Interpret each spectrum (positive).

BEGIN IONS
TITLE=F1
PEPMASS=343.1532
98.9723 7
105.0245 12
106.0378 4
163.0391 16 C9H7O3+
163.0745 100 C10H11O2+
164.0478 5
164.0857 16
211.2151 7
249.2431 6
302.2058 4
341.2818 7
341.3121 14
END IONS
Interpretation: Best ion formula, uncertain: C20H23O5+. Eluted at 7.4 min.
Structure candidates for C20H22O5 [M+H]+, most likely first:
Di(propylene glycol) dibenzoate, CC(COCC(C)OC(=O)c1ccccc1)OC(=O)c1ccccc1, p=0.31
none of these, p=0.69

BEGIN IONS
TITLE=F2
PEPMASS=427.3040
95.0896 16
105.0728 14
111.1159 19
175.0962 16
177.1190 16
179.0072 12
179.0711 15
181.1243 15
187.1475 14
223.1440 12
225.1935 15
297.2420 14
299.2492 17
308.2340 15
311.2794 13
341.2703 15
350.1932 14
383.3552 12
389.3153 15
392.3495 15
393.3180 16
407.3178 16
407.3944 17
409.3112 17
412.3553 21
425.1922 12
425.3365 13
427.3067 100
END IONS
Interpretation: Precursor loses H2S to 393.3180. Low-mass fragments fit 111.1159 C8H15+. Eluted at 7.3 min.

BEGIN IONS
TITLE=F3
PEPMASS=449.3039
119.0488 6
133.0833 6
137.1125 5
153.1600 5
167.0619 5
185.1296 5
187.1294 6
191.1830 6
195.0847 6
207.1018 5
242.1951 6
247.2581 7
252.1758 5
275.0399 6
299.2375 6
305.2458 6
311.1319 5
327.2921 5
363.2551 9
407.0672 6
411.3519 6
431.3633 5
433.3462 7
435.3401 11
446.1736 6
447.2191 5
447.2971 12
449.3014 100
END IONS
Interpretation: Best ion formula, uncertain: C28H42NaO3+. This ion alone may not settle the call. Eluted at 7.3 min.

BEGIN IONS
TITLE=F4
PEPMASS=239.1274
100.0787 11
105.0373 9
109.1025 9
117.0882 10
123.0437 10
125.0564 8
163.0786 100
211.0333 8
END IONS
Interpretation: The ion is C13H19O4+. A better scan would help confirm this. Much of the strong signal is not assigned to this ion. Eluted at 7.3 min.

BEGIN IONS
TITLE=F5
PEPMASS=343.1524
95.0706 6
95.0898 6
105.0343 30 C7H5O+
106.0128 9
106.0270 5
159.1222 7
163.0749 100 C10H11O2+
164.0780 24
165.0741 4 C6H13O5+
201.9731 6
203.0943 4
267.1797 11
295.2574 6
341.2597 6
END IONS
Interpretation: [M+H]+ of C20H22O5; best candidate, uncertain: Di(propylene glycol) dibenzoate, CC(COCC(C)OC(=O)c1ccccc1)OC(=O)c1ccccc1. A better scan would help confirm this. Eluted at 7.5 min.
Structure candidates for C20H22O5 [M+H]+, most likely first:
Di(propylene glycol) dibenzoate, CC(COCC(C)OC(=O)c1ccccc1)OC(=O)c1ccccc1, p=0.65
3-(3-benzoyloxypropoxy)propyl benzoate, O=C(OCCCOCCCOC(=O)c1ccccc1)c1ccccc1, p=0.08
2-(2-benzoyloxypropoxy)propyl benzoate, CC(COC(=O)c1ccccc1)OCC(C)OC(=O)c1ccccc1, p=0.07
3-(2-benzoyloxypropoxy)propyl benzoate, CC(COCCCOC(=O)c1ccccc1)OC(=O)c1ccccc1, p=0.03
none of these, p=0.17

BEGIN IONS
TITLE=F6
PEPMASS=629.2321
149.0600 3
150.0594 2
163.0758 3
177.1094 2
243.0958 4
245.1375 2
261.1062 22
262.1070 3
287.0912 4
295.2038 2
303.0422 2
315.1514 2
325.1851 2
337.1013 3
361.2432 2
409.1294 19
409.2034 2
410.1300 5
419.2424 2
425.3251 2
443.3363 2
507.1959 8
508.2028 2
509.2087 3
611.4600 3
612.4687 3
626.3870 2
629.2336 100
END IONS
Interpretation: Best ion formula, uncertain: C36H37O10+. This ion alone may not settle the call. Eluted at 7.0 min.

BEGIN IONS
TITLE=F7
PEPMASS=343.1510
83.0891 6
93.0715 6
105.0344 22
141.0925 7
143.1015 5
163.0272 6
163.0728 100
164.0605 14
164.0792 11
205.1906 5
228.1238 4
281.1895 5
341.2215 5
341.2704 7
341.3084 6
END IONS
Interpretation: The ion is C20H23O5+. A better scan would help confirm this. Much of the strong signal is not assigned to this ion. Eluted at 7.5 min.

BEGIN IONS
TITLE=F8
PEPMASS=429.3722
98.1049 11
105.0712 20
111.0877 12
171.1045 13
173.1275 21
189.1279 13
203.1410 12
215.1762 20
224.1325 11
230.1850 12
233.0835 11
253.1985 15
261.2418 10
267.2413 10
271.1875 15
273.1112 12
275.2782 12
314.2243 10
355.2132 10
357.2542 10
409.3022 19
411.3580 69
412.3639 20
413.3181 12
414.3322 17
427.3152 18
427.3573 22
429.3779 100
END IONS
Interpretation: Best ion formula, uncertain: C29H49O2+. Much of the strong signal is not assigned to this ion. Eluted at 7.4 min.

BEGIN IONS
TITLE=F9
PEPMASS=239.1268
83.0891 18
147.1086 13
162.9721 8
163.0768 100 C10H11O2+ (loss of C3H8O2)
164.0608 7
164.0718 11
END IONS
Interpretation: Ion C13H19O4+, likely [M+H]+ of C13H18O4; structure open. Likely class: Benzene and substituted derivatives. A better scan would help confirm this. Eluted at 7.4 min.

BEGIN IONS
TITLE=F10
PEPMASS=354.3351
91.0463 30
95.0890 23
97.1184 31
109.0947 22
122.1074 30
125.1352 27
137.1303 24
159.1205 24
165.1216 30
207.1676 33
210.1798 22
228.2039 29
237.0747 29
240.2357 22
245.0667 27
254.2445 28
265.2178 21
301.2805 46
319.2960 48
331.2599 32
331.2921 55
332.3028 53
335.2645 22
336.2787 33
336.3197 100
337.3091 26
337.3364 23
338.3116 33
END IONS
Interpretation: Best ion formula, uncertain: C22H44NO2+. Much of the strong signal is not assigned to this ion. Eluted at 7.4 min.

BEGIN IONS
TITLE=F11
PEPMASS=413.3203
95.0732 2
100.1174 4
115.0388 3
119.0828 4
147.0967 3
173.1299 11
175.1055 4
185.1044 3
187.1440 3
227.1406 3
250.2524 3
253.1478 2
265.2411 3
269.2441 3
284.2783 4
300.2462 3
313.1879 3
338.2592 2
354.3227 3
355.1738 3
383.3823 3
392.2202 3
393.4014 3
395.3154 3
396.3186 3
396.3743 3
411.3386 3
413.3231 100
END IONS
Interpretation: Best ion formula, uncertain: C24H45O5+. A better scan would help confirm this. Eluted at 7.0 min.

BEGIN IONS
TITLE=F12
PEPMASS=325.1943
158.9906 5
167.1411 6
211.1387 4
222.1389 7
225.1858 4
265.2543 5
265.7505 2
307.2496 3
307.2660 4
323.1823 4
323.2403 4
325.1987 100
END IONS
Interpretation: Best ion formula, uncertain: C16H30NaO5+. This ion alone may not settle the call. Eluted at 7.3 min.

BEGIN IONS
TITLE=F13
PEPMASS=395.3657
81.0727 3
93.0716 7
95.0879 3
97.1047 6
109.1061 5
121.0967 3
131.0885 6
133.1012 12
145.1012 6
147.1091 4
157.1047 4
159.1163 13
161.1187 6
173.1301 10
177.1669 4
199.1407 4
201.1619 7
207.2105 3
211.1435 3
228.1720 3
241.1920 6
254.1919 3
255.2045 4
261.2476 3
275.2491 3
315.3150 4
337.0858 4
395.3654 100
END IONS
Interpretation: Best ion formula, uncertain: C29H47+. A better scan would help confirm this. Eluted at 7.1 min.

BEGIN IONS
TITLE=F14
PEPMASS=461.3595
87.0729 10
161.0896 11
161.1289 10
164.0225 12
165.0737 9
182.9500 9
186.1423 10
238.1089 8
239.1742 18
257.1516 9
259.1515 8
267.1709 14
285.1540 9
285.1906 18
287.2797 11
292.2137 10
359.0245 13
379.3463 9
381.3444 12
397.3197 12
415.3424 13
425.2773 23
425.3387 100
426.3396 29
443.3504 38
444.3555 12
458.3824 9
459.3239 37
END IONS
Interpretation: Best ion formula, uncertain: C29H49O4+. Eluted at 7.2 min.

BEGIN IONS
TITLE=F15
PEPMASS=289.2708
89.0373 26
89.0590 9
107.0714 100 C4H11O3+
107.1062 4
125.0770 14
195.1019 12
229.2155 15 C14H29O2+ (loss of C3H8O)
266.1971 17
286.1668 9
END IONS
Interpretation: Ion C17H37O3+, likely [M+H]+ of C17H36O3; structure open. A better scan would help confirm this. Eluted at 7.0 min.

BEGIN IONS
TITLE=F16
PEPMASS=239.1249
95.0845 13 C7H11+
105.0083 20
105.0347 46 C7H5O+
117.0737 20
163.0769 100 C10H11O2+ (loss of C3H8O2)
210.9088 61
END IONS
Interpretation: Ion C13H19O4+, likely [M+H]+ of C13H18O4; structure open. Likely class: Benzene and substituted derivatives. A better scan would help confirm this. Eluted at 7.4 min.

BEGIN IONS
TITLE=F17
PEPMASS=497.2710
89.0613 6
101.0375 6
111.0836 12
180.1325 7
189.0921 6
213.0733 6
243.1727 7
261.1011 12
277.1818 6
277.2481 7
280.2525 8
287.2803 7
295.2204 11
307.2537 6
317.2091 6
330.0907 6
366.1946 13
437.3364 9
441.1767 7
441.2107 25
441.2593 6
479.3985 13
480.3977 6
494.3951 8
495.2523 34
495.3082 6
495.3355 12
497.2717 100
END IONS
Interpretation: Precursor loses C4H8 to 441.2107, C6H12O6 to 317.2091. Low-mass fragments fit 89.0613 C4H9O2+. Eluted at 7.4 min.

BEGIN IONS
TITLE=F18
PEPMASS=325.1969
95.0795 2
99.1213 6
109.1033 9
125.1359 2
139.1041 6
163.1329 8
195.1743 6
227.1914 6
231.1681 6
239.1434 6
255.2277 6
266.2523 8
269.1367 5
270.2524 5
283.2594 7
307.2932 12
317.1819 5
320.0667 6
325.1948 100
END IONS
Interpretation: Best ion formula, uncertain: C16H30NaO5+. This ion alone may not settle the call. Eluted at 7.3 min.

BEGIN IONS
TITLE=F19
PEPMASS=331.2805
75.0441 9 C3H7O2+
86.1000 9
92.9832 9
95.0860 9 C7H11+
105.0049 9
109.0889 8
109.1021 6 C8H13+
111.1195 9
113.1306 8
117.0711 9 C9H9+
123.1156 8 C9H15+
124.1031 8
129.0817 10
149.0043 8
149.0584 46
150.0676 11
151.1567 7
195.1766 8
239.1958 20
239.2355 51 C16H31O+ (loss of C3H8O3)
240.2397 13
257.2327 8
257.2544 6
269.0949 12
313.1856 8
313.2725 100 C19H37O3+ (loss of H2O)
314.2677 5
315.0571 11
END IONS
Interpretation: Probably MG 16:0, C19H38O4, as [M+H]+. Eluted at 7.2 min.

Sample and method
Source: Homo sapiens
Instrument: maXis
Method: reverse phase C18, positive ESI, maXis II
Material: skin swab
Clinical group: deceased
Treatment: decomposition of donor body outdoors
Extract: 80% methanol
Title: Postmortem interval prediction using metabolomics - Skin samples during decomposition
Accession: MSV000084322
